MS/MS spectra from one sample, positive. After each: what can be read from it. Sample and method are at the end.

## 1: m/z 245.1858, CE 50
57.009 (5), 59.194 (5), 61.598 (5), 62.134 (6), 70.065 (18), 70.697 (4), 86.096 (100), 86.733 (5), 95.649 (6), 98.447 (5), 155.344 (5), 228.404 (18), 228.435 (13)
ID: C12H25N2O3+; most likely C12H24N2O3 as [M+H]+. No structure assigned. Class: Carboxylic acids and derivatives. (p = 0.75). Retention time: 16.6 min.
Annotated peaks: 70.065 = C4H8N+ (loss of C8H17NO3) | 86.096 = C5H12N+ (loss of C7H13NO3)
Ranked candidates for C12H24N2O3 [M+H]+: Leucylleucine, CC(C)CC(N)C(=O)NC(CC(C)C)C(=O)O (0.06) | H-Leu-Ile-OH, CCC(C)C(NC(=O)C(N)CC(C)C)C(=O)O (0.04) | Isoleucylisoleucine, CCC(C)C(N)C(=O)NC(C(=O)O)C(C)CC (0.03) | H-Ile-Leu-OH, CCC(C)C(N)C(=O)NC(CC(C)C)C(=O)O (0.03) | something else (0.84)

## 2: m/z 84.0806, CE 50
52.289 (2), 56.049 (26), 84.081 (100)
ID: Composition C5H10N+; not identified further. A better scan would help confirm this. (p = 0.98). Retention time: 16.6 min.
Annotated peaks: 56.049 = C3H6N+ (loss of C2H4) | 84.081 = C5H10N+ (precursor)
Ranked candidates for C5H11NO [M+H-H2O]+: Prolinol, OCC1CCCN1 (0.16) | something else (0.84)

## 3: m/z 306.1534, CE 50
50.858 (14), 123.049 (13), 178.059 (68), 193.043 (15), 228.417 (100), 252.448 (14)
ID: Composition C12H21N5NaO3+; not identified further. Another ion of the same compound would help confirm this. Much of the strong signal is not assigned to this ion. Retention time: 16.5 min.

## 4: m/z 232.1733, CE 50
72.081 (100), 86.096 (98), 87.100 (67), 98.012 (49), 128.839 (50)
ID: [M+H]+ of C11H22N2O3; a weak lead is ValylIsoleucine, CCC(C)C(NC(=O)C(N)C(C)C)C(=O)O or something close to it. Class: Carboxylic acids and derivatives. What was isolated is the M+1 isotope of that ion. (p = 0.51). Retention time: 16.5 min.

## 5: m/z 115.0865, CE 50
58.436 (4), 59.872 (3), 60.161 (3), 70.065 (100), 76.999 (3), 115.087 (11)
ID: Composition C5H11N2O+; not identified further. A better scan would help confirm this. (p = 0.98). Retention time: 16.5 min.
Annotated peaks: 70.065 = C4H8N+ (loss of CH3NO) | 115.087 = C5H11N2O+ (precursor)
Ranked candidates: Ornithine, NCCCC(N)C(=O)O as [M+H-H2O]+ (0.30) | prolinamide, NC(=O)C1CCCN1 as [M+H]+ (0.08) | 3-aminopiperidin-2-one, NC1CCCNC1=O as [M+H]+ (0.04) | something else (0.58)

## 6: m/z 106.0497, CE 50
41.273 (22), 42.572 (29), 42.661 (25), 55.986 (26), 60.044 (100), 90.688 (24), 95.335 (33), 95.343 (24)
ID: Composition C3H8NO3+; not identified further. A better scan would help confirm this. Much of the strong signal is not assigned to this ion. Retention time: 16.5 min.

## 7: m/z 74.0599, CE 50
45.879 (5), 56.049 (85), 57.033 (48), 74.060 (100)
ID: C3H8NO+; most likely C3H7NO as [M+H]+. No structure assigned. (p = 0.89). Retention time: 16.6 min.
Annotated peaks: 56.049 = C3H6N+ (loss of H2O) | 57.033 = C3H5O+ (loss of NH3) | 74.060 = C3H8NO+ (precursor)
Ranked candidates for C3H7NO [M+H]+: Aminoacetone, CC(=O)CN (0.39) | Propanamide, CCC(N)=O (0.09) | 2-aminoprop-2-en-1-ol, C=C(N)CO (0.03) | something else (0.49)

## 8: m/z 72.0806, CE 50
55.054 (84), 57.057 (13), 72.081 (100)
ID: Composition C4H10N+; not identified further. Possibly formed in the source. (p = 1.00). Retention time: 16.5 min.
Annotated peaks: 55.054 = C4H7+ (loss of NH3) | 72.081 = C4H10N+ (precursor)

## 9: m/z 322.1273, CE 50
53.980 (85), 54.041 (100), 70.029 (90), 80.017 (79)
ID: Composition C12H21KN5O3+; not identified further. Another ion of the same compound would help confirm this. Much of the strong signal is not assigned to this ion. Retention time: 16.6 min.

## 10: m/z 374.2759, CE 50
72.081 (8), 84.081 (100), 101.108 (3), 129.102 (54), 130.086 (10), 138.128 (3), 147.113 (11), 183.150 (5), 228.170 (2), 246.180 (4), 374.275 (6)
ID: [M+H]+ of C17H35N5O4; a weak lead is lysylvalyllysine, CC(C)C(NC(=O)C(N)CCCCN)C(=O)NC(CCCCN)C(=O)O or something close to it. Class: Polypeptides. (p = 0.52). Retention time: 16.6 min.
Annotated peaks: 72.081 = C4H10N+ | 84.081 = C5H10N+ | 129.102 = C6H13N2O+ | 130.086 = C6H12NO2+ | 147.113 = C6H15N2O2+ | 183.150 = C10H19N2O+ (loss of C7H17N3O3) | 246.180 = C11H24N3O3+ (loss of C6H12N2O) | 374.275 = C17H36N5O4+ (precursor)
Ranked candidates for C17H35N5O4 [M+H]+: lysylvalyllysine, CC(C)C(NC(=O)C(N)CCCCN)C(=O)NC(CCCCN)C(=O)O (0.52) | something else (0.48)

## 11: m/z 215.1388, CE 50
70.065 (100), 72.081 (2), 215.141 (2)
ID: [M+H]+ of C10H18N2O3; probably H-Pro-Val-OH, CC(C)C(NC(=O)C1CCCN1)C(=O)O or a near isomer. (p = 0.78). Retention time: 16.6 min.
Annotated peaks: 70.065 = C4H8N+ (loss of C6H11NO3) | 215.141 = C10H19N2O3+ (precursor)
Ranked candidates for C10H18N2O3 [M+H]+: H-Pro-Val-OH, CC(C)C(NC(=O)C1CCCN1)C(=O)O (0.78) | something else (0.22)

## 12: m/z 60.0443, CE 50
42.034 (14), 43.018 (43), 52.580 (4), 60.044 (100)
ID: [M+H]+ of C2H5NO; a weak lead is Acetamide, CC(N)=O or something close to it. Class: Carboximidic acids and derivatives. (p = 0.52). Retention time: 16.6 min.
Annotated peaks: 42.034 = C2H4N+ (loss of H2O) | 43.018 = C2H3O+ (loss of NH3) | 60.044 = C2H6NO+ (precursor)
Ranked candidates for C2H5NO [M+H]+: Acetamide, CC(N)=O (0.48) | something else (0.52)

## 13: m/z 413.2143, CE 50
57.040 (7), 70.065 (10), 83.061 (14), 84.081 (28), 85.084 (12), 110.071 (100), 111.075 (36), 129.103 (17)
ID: [M+H]+ of C17H28N6O6; a weak lead is NCCCCC(NC(=O)C(N)Cc1cnc[nH]1)C(=O)NC(CCC(=O)O)C(=O)O or something close to it. (p = 0.52). Retention time: 16.6 min.
Annotated peaks: 70.065 = C4H8N+ | 83.061 = C4H7N2+ | 84.081 = C5H10N+ | 110.071 = C5H8N3+ | 129.103 = C6H13N2O+

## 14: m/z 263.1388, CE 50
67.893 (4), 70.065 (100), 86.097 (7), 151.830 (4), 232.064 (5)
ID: Tentative composition C14H19N2O3+. (p = 0.58). Retention time: 16.5 min.
Annotated peaks: 70.065 = C4H8N+ (loss of C10H11NO3) | 86.097 = C5H12N+ (loss of C9H7NO3)
Ranked candidates for C14H18N2O3 [M+H]+: Prolylyphenylalanine, O=C(O)C(Cc1ccccc1)NC(=O)C1CCCN1 (0.29) | something else (0.71)

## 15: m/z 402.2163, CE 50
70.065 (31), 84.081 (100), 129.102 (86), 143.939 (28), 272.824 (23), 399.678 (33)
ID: By mass alone: 129.102 C6H13N2O+, 84.081 C5H10N+, 70.065 C4H8N+. Possible markers: 84.081 (lysine or pipecolate immonium), 70.065 (proline immonium). Retention time: 16.6 min.

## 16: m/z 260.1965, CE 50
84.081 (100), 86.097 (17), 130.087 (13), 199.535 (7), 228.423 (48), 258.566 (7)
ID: C12H26N3O3+; most likely C12H25N3O3 as [M+H]+. No structure assigned. (p = 0.99). Retention time: 16.5 min.
Annotated peaks: 84.081 = C5H10N+ (loss of C7H16N2O3) | 86.097 = C5H12N+ (loss of C7H14N2O3) | 130.087 = C6H12NO2+ (loss of C6H14N2O)

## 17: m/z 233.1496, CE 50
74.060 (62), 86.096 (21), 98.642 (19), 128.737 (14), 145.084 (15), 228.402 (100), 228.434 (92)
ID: Composition C10H21N2O4+; not identified further. Much of the strong signal is not assigned to this ion. Retention time: 16.6 min.

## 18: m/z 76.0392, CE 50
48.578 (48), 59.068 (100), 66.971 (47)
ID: Tentative composition C2H6NO2+. A better scan would help confirm this. Much of the strong signal is not assigned to this ion. Retention time: 16.5 min.

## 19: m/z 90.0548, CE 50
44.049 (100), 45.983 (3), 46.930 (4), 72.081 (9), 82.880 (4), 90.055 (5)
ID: C3H8NO2+; most likely C3H7NO2 as [M+H]+. No structure assigned. (p = 0.83). Retention time: 16.6 min.
Annotated peaks: 44.049 = C2H6N+ (loss of CH2O2) | 90.055 = C3H8NO2+ (precursor)
Ranked candidates for C3H7NO2 [M+H]+: Sarcosine, CNCC(=O)O (0.37) | something else (0.63)

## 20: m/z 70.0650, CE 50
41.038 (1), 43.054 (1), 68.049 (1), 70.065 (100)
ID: Composition C4H8N+; not identified further. (p = 0.99). Retention time: 16.5 min.
Annotated peaks: 41.038 = C3H5+ (loss of CH3N) | 43.054 = C3H7+ (loss of HCN) | 70.065 = C4H8N+ (precursor)

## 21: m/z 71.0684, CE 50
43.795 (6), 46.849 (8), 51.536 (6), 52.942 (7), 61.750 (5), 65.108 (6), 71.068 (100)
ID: Composition C4H8N+; not identified further. What was isolated is the M+1 isotope of that ion. The spectrum may be mixed. Retention time: 16.6 min.

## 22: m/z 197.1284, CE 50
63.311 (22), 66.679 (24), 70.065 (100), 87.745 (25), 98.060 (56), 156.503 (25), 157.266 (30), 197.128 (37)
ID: Composition C10H17N2O2+; not identified further. A better scan would help confirm this. (p = 0.97). Retention time: 16.5 min.
Annotated peaks: 70.065 = C4H8N+ (loss of C6H9NO2) | 98.060 = C5H8NO+ (loss of C5H9NO) | 197.128 = C10H17N2O2+ (precursor)

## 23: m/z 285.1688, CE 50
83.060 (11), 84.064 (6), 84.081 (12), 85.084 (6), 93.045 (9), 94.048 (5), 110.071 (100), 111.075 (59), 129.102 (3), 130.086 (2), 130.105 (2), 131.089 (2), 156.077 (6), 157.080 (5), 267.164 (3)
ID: By mass alone: 156.077 C6H10N3O2+, 110.071 C5H8N3+, 93.045 C5H5N2+, 84.081 C5H10N+, 83.060 C4H7N2+. Possible markers: 110.071 (histidine immonium). The spectrum may be mixed. Retention time: 16.6 min.

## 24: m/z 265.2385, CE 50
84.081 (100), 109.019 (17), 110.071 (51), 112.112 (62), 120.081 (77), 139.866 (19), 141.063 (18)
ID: C15H29N4+; most likely C15H28N4 as [M+H]+. No structure assigned. (p = 0.89). Retention time: 16.6 min.
Annotated peaks: 84.081 = C5H10N+ (loss of C10H19N3) | 110.071 = C5H8N3+ (loss of C10H21N) | 112.112 = C7H14N+ (loss of C8H15N3) | 120.081 = C8H10N+ (loss of C7H19N3)
Ranked candidates for C15H28N4 [M+H]+: NCCCNCCCCNCCCc1cccnc1 (in silico) (0.19) | NCCCNCCCCNCc1ccc(CN)cc1 (0.03) | something else (0.78)

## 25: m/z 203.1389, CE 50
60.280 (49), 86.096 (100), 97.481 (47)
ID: C9H19N2O3+; most likely C9H18N2O3 as [M+H]+. No structure assigned. Class: Carboxylic acids and derivatives. A better scan would help confirm this. (p = 0.93). Retention time: 16.6 min.
Annotated peaks: 86.096 = C5H12N+ (loss of C4H7NO3)
Ranked candidates for C9H18N2O3 [M+H]+: Ala-Ile, CCC(C)C(NC(=O)C(C)N)C(=O)O (0.22) | Ala-Leu, CC(C)CC(NC(=O)C(C)N)C(=O)O (0.04) | something else (0.74)

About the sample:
Species: Escherichia coli
MS platform: Thermo Orbitrap Exploris 240
Run details: time: 2 h; treatment: untreated growth control; strain: clinical isolate; material: culture supernatant; timepoint: 2h; sample source: E coli bacteria medium supernatant
Project: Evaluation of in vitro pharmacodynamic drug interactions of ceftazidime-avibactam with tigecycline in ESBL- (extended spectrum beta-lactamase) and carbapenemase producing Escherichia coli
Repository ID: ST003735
